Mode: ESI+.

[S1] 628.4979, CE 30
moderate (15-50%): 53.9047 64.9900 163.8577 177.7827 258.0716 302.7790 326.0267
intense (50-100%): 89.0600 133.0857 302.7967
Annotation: No confident formula. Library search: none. Elutes at 1.1 min.

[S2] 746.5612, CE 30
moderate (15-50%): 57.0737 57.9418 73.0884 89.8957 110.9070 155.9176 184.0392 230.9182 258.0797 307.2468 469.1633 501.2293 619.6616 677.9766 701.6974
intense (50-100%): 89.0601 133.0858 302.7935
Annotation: No confident formula. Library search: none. Elutes at 1.1 min.

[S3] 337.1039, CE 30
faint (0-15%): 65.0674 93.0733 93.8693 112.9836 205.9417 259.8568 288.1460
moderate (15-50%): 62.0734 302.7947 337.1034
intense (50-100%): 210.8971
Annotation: Ion formula probably C18H18NaO5+. Another ion of the same compound would help confirm this. Some main peaks are unassigned, so the spectrum may be mixed. Elutes at 1.1 min.

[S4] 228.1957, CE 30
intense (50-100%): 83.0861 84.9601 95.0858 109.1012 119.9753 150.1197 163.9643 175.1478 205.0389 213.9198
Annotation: Ion formula probably C13H26NO2+. Elutes at 1.2 min.

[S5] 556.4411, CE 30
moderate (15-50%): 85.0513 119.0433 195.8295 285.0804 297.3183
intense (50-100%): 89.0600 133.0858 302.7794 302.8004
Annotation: Tentatively Octaethylene glycol monododecyl ether, CCCCCCCCCCCCOCCOCCOCCOCCOCCOCCOCCOCCO or a related isomer (C28H58O9, [M+NH4]+). Some main peaks are unassigned, so the spectrum may be mixed. Elutes at 1.1 min.

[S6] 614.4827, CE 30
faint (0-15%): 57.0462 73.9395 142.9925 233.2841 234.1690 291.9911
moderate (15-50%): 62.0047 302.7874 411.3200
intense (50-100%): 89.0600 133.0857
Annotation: Ion formula probably C31H68NO10+. Estimated probability 0.69. Elutes at 1.2 min.
Peak formulas, by exact mass: m/z 89.0600 C4H9O2+ | m/z 133.0857 C6H13O3+
Candidates for C31H64O10 [M+NH4]+, with the chance of each: CCCCCCCCCCCCCOCCOCCOCCOCCOCCOCCOCCOCCOCCO 16% | other 84%

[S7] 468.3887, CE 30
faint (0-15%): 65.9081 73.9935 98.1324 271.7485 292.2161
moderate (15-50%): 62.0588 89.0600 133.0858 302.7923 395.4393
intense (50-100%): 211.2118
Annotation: No confident formula. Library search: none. Elutes at 1.1 min.

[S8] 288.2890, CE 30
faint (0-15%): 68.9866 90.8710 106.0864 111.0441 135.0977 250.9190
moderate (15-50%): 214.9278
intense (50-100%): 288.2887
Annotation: Ion formula C17H38NO2+; adduct and structure open. This scan alone may not settle the call. Elutes at 1.1 min.

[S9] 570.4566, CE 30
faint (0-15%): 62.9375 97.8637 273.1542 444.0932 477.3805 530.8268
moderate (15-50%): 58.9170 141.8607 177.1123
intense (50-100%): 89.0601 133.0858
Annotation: C29H64NO9+; most likely C29H60O9 as [M+NH4]+. No structure assigned. Estimated probability 0.88. Elutes at 1.2 min.
Peak formulas, by exact mass: m/z 89.0601 C4H9O2+ | m/z 133.0858 C6H13O3+ | m/z 177.1123 C8H17O4+ | m/z 477.3805 C26H53O7+ (loss of C3H11NO2)
Candidates for C29H60O9 [M+NH4]+, with the chance of each: CCCCCCCCCCCCCOCCOCCOCCOCCOCCOCCOCCOCCO 30% | CC(C)CCCCCCCCCCOCCOCCOCCOCCOCCOCCOCCOCCO 5% | CCCCCCCCCCCCOCC(C)OCCOCCOCCOCCOCCOCCOCCO 4% | other 61%

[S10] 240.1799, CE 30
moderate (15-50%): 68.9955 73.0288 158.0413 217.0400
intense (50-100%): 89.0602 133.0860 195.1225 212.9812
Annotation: Ion formula C10H26NO5+; adduct and structure open. This scan alone may not settle the call. The spectrum may be mixed. Elutes at 1.1 min.

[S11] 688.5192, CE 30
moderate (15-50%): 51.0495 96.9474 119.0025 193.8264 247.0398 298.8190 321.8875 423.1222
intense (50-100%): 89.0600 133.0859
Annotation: Ion formula probably C34H74NO12+. Elutes at 1.1 min.

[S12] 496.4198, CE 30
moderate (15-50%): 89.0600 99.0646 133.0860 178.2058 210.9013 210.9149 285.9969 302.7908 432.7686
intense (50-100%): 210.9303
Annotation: No confident formula. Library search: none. Elutes at 1.1 min.

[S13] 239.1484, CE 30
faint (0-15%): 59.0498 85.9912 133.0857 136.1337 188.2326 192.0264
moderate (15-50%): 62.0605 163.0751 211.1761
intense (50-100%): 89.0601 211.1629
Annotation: Ion formula probably C10H23O6+. The call may need more than this one scan. Some main peaks are unassigned, so the spectrum may be mixed. Elutes at 1.1 min.

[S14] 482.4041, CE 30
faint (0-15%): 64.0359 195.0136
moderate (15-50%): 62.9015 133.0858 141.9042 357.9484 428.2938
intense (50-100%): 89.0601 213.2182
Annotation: No confident formula. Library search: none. Elutes at 1.1 min.

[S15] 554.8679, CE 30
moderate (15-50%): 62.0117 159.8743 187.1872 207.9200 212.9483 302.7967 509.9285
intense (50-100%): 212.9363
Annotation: Likely inorganic or metal-containing ion. Estimated probability 0.65. Elutes at 1.1 min.

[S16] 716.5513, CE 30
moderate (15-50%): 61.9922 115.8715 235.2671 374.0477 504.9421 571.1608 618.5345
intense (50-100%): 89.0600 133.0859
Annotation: Ion formula probably C36H78NO12+. Elutes at 1.1 min.

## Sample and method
MS platform: Thermo Q Exactive HF-X Orbitrap
Method: data-dependent MS2, positive mode
Run type: pooled QC
Run details: material: Hep3B Cells; chromatography: Reversed phase; Thermo Accucore C30 (150 x 2.1mm,2.6um)
Project: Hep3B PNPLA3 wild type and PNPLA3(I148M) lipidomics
